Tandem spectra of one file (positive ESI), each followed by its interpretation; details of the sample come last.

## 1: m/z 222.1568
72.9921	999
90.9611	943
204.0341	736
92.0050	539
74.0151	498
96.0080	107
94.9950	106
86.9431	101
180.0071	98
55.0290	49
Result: Unassigned. Retention 2.5 min.

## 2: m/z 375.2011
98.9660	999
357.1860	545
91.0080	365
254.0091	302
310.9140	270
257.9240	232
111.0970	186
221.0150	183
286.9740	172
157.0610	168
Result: No confident match or formula. Retention 2.5 min.

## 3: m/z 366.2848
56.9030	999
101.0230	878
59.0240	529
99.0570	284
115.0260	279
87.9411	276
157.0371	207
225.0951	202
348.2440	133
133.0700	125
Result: Not annotated. Retention 2.5 min.

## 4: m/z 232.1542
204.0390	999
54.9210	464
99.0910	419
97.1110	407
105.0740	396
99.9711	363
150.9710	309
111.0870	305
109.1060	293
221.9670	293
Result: Best ion formula, uncertain: C11H22NO4+. Much of the strong signal is not assigned to this ion. Retention 2.5 min.

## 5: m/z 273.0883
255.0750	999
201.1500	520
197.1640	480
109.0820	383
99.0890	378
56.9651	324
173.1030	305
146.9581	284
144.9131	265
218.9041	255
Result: Unknown. Retention 2.5 min.

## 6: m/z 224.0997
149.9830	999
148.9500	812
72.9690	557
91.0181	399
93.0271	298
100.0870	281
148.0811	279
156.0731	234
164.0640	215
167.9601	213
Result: Not annotated. Retention 2.5 min.

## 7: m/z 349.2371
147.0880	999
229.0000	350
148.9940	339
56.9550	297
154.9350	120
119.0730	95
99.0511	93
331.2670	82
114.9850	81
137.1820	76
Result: Best ion formula, uncertain: C21H33O4+. This scan alone may not settle the call. Much of the strong signal is not assigned to this ion. Retention 2.5 min.

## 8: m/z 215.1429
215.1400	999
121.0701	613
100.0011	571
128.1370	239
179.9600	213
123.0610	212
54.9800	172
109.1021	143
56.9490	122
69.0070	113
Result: Unassigned. Retention 2.5 min.

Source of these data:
Organism or sample type: Homo sapiens
Acquired on: Orbitrap Eclipse
Material: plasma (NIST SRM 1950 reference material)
Method: MS/MS in quadrupole linear ion trap
Study: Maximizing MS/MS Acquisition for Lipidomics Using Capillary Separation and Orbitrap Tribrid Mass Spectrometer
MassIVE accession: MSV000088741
